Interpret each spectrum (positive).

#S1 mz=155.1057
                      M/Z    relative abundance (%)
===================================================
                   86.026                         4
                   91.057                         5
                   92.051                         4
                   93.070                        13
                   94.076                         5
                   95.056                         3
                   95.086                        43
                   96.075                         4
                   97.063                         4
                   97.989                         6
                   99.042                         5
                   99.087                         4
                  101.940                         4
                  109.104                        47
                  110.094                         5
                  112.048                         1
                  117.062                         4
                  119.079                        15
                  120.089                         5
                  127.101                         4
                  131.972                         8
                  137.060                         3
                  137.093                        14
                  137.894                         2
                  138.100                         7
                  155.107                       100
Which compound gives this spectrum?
Composition C9H15O2+; not identified further. Observed at 3.7 min.

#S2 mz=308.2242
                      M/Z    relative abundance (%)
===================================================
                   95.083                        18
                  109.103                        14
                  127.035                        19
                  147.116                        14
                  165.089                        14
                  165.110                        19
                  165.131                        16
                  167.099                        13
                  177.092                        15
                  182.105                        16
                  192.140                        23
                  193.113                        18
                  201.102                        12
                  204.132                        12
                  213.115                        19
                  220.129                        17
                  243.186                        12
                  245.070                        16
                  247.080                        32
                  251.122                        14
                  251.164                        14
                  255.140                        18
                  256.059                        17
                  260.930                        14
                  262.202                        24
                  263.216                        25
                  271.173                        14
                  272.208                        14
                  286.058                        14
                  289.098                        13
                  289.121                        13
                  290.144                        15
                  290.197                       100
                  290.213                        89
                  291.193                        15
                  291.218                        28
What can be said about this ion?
Ion formula probably C18H30NO3+. This scan alone may not settle the call. Observed at 3.7 min.

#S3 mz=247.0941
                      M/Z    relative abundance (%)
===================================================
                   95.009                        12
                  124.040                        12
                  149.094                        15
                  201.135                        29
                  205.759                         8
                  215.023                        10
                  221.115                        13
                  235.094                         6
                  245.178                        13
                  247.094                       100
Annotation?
Ion formula probably C12H16NaO4+. Another ion of the same compound would help confirm this. Observed at 3.7 min.

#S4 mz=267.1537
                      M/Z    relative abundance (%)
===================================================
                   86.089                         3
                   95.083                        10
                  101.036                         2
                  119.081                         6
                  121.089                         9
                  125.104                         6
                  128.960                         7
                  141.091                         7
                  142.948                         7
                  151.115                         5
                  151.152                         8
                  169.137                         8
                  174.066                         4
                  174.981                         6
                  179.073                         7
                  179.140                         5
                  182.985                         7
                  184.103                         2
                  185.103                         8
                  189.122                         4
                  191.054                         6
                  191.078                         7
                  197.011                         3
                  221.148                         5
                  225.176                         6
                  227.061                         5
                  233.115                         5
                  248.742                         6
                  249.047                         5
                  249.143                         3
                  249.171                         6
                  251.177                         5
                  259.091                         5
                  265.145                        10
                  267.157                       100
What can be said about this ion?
Mass differences fit H2O to 249.143, CH2O2 to 221.148. No confident formula. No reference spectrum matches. Observed at 3.7 min.

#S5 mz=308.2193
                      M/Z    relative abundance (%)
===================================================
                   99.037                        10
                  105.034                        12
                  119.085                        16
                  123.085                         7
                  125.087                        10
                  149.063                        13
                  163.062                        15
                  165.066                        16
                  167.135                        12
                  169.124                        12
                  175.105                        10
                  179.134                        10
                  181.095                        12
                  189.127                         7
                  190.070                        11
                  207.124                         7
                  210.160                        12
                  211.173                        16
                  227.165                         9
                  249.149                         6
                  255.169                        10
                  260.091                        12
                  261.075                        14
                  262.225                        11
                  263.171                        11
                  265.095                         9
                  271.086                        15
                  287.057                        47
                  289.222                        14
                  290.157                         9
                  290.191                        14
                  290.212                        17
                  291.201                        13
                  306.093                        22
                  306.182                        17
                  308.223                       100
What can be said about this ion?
Ion formula probably C18H30NO3+. This scan alone may not settle the call. Observed at 3.8 min.

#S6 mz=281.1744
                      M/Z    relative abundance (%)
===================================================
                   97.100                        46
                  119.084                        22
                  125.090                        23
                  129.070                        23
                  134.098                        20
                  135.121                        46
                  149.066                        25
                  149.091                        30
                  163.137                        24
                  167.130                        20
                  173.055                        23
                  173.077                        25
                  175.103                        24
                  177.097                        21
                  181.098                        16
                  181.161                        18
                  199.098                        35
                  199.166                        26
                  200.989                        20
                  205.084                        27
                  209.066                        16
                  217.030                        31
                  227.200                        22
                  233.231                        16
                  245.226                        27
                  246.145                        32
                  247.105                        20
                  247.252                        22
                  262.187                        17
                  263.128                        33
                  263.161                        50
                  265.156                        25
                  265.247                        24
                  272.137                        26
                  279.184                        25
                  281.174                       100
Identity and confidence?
Ion formula probably C16H25O4+. This scan alone may not settle the call. Some main peaks are unassigned, so the spectrum may be mixed. Observed at 3.8 min.

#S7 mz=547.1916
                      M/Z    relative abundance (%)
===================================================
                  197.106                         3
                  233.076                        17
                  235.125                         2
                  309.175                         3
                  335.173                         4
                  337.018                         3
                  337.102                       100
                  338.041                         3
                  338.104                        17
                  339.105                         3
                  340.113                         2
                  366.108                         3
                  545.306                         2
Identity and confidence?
No confident formula. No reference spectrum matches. Observed at 3.9 min.

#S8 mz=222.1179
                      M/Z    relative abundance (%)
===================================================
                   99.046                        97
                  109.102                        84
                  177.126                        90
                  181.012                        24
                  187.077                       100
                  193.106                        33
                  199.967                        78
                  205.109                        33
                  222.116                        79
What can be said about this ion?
No confident formula. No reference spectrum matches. Observed at 4.0 min.

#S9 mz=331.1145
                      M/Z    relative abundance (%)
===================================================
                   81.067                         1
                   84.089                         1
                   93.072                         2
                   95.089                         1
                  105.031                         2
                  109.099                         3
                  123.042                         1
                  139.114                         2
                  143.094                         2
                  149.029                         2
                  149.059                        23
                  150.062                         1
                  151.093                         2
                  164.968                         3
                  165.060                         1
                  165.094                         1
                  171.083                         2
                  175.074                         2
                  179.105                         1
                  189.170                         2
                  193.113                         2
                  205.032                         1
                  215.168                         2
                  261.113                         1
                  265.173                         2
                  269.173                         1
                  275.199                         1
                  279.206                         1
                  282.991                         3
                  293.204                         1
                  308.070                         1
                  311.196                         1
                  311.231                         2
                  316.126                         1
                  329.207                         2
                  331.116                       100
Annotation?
C18H19O6+; most likely C18H18O6 as [M+H]+. No structure assigned. This scan alone may not settle the call. Observed at 4.2 min.
Peaks:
93.072 C7H9+
149.059 C9H9O2+
175.074 C11H11O2+
179.105 C11H15O2+
261.113 C15H17O4+ loss of C3H2O2
331.116 C18H19O6+ precursor

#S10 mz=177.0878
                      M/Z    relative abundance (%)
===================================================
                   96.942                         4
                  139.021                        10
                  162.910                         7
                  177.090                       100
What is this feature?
Ion formula probably C9H14NaO2+. This scan alone may not settle the call. Observed at 4.3 min.

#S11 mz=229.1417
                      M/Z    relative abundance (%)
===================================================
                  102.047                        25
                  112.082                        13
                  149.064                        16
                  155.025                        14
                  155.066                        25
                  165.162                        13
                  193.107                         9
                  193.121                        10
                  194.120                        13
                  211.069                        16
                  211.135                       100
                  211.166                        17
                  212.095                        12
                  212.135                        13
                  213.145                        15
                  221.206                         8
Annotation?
Composition C12H21O4+; not identified further. This scan alone may not settle the call. Observed at 4.4 min.

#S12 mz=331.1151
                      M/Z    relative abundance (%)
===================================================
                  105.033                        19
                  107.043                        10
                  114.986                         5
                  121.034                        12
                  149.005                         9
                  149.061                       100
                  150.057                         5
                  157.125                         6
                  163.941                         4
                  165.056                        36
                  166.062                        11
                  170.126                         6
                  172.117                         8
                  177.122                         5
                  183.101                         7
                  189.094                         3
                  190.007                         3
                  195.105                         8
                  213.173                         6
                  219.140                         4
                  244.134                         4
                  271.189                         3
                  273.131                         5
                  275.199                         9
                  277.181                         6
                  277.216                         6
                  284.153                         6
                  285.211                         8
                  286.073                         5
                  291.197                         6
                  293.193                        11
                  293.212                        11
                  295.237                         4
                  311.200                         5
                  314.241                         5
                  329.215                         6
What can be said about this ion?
C18H19O6+; most likely C18H18O6 as [M+H]+. No structure assigned. Likely class: Benzene and substituted derivatives. This scan alone may not settle the call. Observed at 4.6 min.
Peaks:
105.033 C7H5O+
149.061 C9H9O2+
165.056 C9H9O3+
183.101 C10H15O3+
Possible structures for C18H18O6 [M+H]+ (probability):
O=C(OCCOCCOC(=O)c1ccc(O)cc1)c1ccccc1 (in silico): 7%
O=C(OCCOCCOC(=O)c1ccccc1O)c1ccccc1 (in silico): 4%
not listed: 89%

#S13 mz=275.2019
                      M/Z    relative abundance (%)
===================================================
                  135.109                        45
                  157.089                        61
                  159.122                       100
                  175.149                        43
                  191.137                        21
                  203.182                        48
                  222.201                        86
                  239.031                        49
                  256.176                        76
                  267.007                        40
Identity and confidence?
Composition C18H27O2+; not identified further. This scan alone may not settle the call. Observed at 4.9 min.

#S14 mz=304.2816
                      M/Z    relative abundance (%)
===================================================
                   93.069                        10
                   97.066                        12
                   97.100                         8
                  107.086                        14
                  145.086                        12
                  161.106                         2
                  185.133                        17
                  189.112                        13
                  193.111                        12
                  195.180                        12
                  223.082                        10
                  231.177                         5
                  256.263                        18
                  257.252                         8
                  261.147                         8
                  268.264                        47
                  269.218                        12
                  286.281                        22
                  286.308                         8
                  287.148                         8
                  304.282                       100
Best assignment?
Mass differences fit 2 H2O to 268.264. Small ions: 97.100 C7H13+. No confident formula. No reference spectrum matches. Observed at 5.0 min.

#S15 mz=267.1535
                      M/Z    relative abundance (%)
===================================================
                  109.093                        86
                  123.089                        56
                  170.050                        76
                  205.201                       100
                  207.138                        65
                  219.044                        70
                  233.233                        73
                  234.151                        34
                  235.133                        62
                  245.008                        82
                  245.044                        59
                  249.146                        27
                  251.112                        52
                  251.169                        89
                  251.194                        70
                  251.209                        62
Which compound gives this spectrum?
Ion formula probably C13H24NaO4+. Another ion of the same compound would help confirm this. Observed at 5.1 min.

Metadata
Species: Homo sapiens
MS platform: maXis
Clinical group: deceased
Material: skin swab
Method: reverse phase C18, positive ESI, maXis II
Extract: 80% methanol
Treatment: decomposition of donor body outdoors
Project: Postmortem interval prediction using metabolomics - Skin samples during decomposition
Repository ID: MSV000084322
